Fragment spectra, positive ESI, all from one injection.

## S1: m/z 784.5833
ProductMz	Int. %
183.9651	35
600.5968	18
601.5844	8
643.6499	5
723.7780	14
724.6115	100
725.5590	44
Ion formula probably C44H83NO8P+. Elutes at 58.4 min.

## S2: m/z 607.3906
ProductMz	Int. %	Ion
383.1408	6	C22H24O4P+
439.2034	37	C26H32O4P+ loss of C12H24
495.2658	100	C30H40O4P+ loss of C8H16
551.3292	17	C34H48O4P+ loss of C4H8
Ion C38H56O4P+, likely [M+H]+ of C38H55O4P; structure open. Elutes at 58.6 min.
Candidates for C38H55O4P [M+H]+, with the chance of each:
CC(C)(C)c1ccc(OP(=O)(Oc2ccc(C(C)(C)C)cc2C(C)(C)C)Oc2ccc(C(C)(C)C)cc2C(C)(C)C)cc1 (in silico) 0.16
(2-tert-butylphenyl) bis(2,4-ditert-butylphenyl) phosphate, CC(C)(C)c1ccc(OP(=O)(Oc2ccccc2C(C)(C)C)Oc2ccc(C(C)(C)C)cc2C(C)(C)C)c(C(C)(C)C)c1 0.04
none of these 0.80

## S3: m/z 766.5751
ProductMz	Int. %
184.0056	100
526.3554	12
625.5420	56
Ion formula probably C44H81NO7P+. Elutes at 56.2 min.

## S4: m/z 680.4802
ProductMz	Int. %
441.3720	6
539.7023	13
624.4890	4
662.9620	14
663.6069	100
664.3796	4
Ion formula probably C42H67NO4P+. Another ion of the same compound would help confirm this. Some main peaks are unassigned, so the spectrum may be mixed. Elutes at 58.6 min.

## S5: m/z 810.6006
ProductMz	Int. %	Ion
184.0000	100	C3H7NO6P+
626.5939	8
750.6176	46
751.6101	13
Ion C46H85NO8P+, likely [M+H]+ of C46H84NO8P; structure open. Class: Glycerophospholipids. This scan alone may not settle the call. Elutes at 58.6 min.

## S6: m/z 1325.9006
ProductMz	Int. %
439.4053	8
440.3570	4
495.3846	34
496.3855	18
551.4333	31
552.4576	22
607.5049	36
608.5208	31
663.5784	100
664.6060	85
Ion formula probably C84H127O8P2+. Another ion of the same compound would help confirm this. Some main peaks are unassigned, so the spectrum may be mixed. Elutes at 58.7 min.

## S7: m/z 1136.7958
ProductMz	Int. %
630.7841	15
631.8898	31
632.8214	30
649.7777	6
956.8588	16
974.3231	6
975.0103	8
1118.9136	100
Ion formula probably C60H112NO18+. The selected precursor is its M+2 isotope peak. Elutes at 58.9 min.

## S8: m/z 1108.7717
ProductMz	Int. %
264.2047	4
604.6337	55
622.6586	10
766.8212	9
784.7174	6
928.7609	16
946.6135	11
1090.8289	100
Ion formula probably C58H110NO18+. This scan alone may not settle the call. Some main peaks are unassigned, so the spectrum may be mixed. Elutes at 58.9 min.

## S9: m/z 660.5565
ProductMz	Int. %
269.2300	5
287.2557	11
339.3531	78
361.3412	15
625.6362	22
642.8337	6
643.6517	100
Reads as inorganic or metal-containing ion. Elutes at 59.3 min.

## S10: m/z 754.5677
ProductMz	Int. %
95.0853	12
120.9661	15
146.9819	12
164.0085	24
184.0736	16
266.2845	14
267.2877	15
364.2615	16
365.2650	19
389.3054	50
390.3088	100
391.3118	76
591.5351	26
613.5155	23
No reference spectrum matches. No confident formula. Low-mass fragments fit 95.0853 C7H11+. Elutes at 58.1 min.

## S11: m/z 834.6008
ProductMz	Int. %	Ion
183.9491	88
651.5962	16	C44H77NO2+•
693.5557	5	C42H78O5P+ loss of C6H7NO3
747.5356	5
774.6144	14
775.5968	100	C47H84O6P+ loss of CHNO2
776.6367	24
Probably PC 40:6, C48H84NO8P, as [M+H]+. This scan alone may not settle the call. Elutes at 58.2 min.

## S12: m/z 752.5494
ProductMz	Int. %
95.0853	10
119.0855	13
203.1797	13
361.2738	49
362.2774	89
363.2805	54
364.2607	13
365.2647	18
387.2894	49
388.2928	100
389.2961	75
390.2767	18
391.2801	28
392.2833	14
The ion is C43H77NO7P+. Class: Glycerophospholipids. The selected precursor is its M+2 isotope peak. Elutes at 56.0 min.

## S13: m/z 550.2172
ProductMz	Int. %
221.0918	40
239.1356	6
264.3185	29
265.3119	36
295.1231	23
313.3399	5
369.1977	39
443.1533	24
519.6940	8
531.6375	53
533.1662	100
Reads as siloxane background ion. This scan alone may not settle the call. Elutes at 58.8 min.

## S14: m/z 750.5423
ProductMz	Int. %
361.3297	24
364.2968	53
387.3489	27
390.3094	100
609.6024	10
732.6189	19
The ion is C43H77NO7P+. This scan alone may not settle the call. Elutes at 56.0 min.

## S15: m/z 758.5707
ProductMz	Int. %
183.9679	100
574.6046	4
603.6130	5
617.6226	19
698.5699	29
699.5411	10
Ion formula probably C42H81NO8P+. This scan alone may not settle the call. Some main peaks are unassigned, so the spectrum may be mixed. Elutes at 57.9 min.

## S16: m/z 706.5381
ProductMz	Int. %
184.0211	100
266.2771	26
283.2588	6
Ion formula probably C38H77NO8P+. Elutes at 56.0 min.

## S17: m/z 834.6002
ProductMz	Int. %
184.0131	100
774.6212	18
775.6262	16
Ion formula probably C48H85NO8P+. Elutes at 56.8 min.

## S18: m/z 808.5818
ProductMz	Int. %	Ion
146.9820	58	C2H5NaO4P+
184.0736	94
603.5350	32	C39H71O4+
625.5167	100
626.5220	6
749.5092	62	C41H75NaO8P+ loss of C3H9N
750.5165	5
808.5830	41	C44H84NNaO8P+ precursor
Ion formula probably C44H84NNaO8P+. This scan alone may not settle the call. Elutes at 58.9 min.

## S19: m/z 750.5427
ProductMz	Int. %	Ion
266.2577	4
359.2631	19
364.2638	100	C25H34NO+
387.2950	40
390.2879	13
392.3090	75
609.5511	6
732.6057	25
The ion is C43H77NO7P+. This scan alone may not settle the call. Elutes at 57.1 min.

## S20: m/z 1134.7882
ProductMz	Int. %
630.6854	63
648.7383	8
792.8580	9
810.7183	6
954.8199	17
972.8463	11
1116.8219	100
Ion formula probably C60H112NO18+. This scan alone may not settle the call. Some main peaks are unassigned, so the spectrum may be mixed. Elutes at 58.8 min.

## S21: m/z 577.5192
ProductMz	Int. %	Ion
123.0588	6
135.0380	9
137.0536	6
149.0602	6	C9H9O2+
151.1391	6
165.1204	6
221.2018	4
239.1852	44
247.2195	19
265.2518	100	C18H33O+
321.2900	17
503.5670	15
521.6361	5
559.6670	6
Ion formula probably C37H69O4+. Elutes at 56.5 min.

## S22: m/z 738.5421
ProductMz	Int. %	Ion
184.0043	12
185.0304	5
186.0292	4
361.3151	25
378.3148	100	C27H40N+
679.5886	5
720.6329	15
Ion C42H77NO7P+, likely [M+H]+ of C42H76NO7P; structure open. This scan alone may not settle the call. Elutes at 56.9 min.

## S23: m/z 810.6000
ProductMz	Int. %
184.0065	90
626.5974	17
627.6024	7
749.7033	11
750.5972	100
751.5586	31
Ion formula probably C46H85NO8P+. Elutes at 57.5 min.

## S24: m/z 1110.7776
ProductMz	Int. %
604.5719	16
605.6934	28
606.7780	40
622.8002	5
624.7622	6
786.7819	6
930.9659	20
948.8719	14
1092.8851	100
Ion formula probably C58H110NO18+. The selected precursor is its M+2 isotope peak. Elutes at 59.1 min.

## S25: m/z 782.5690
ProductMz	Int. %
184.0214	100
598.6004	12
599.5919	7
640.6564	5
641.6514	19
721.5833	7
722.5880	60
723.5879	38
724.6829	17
Ion formula probably C44H81NO8P+. Elutes at 55.9 min.

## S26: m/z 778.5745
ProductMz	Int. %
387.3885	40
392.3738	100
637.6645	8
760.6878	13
The ion is C45H81NO7P+. This scan alone may not settle the call. Some main peaks are unassigned, so the spectrum may be mixed. Elutes at 59.1 min.

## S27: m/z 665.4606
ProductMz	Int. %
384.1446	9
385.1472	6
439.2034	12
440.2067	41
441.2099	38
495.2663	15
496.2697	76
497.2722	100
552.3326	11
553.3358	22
Ion formula probably C42H64O4P+. The selected precursor is its M+2 isotope peak. Elutes at 58.6 min.

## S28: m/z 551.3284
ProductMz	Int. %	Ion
383.1414	14	C22H24O4P+ loss of C12H24
439.2039	58	C26H32O4P+ loss of C8H16
440.2075	11
495.2664	100	C30H40O4P+ loss of C4H8
496.2696	22
551.3301	7	C34H48O4P+ precursor
Ion C34H48O4P+, likely [M+H]+ of C34H47O4P; structure open. Elutes at 58.6 min.
Candidates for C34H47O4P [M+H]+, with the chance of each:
bis(2,4-ditert-butylphenyl) phenyl phosphate, CC(C)(C)c1ccc(OP(=O)(Oc2ccccc2)Oc2ccc(C(C)(C)C)cc2C(C)(C)C)c(C(C)(C)C)c1 0.19
CC(C)(C)c1ccc(OP(=O)(Oc2ccc(C(C)(C)C)cc2)Oc2ccc(C(C)(C)C)cc2C(C)(C)C)cc1 (in silico) 0.03
none of these 0.78

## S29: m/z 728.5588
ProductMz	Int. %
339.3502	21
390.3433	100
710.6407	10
The ion is C41H79NO7P+. This scan alone may not settle the call. Elutes at 58.5 min.

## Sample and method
Species: Homo sapiens
Instrument: LTQ Orbitrap Velos
Preparation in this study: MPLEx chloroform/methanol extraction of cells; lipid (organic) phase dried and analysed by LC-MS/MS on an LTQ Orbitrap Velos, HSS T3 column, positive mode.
Run details: time: 36 h; method: lipidomics LC-MS/MS, positive mode, HSS T3, LTQ Orbitrap Velos; material: primary lung fibroblasts; treatment: icMERS-CoV infection
Data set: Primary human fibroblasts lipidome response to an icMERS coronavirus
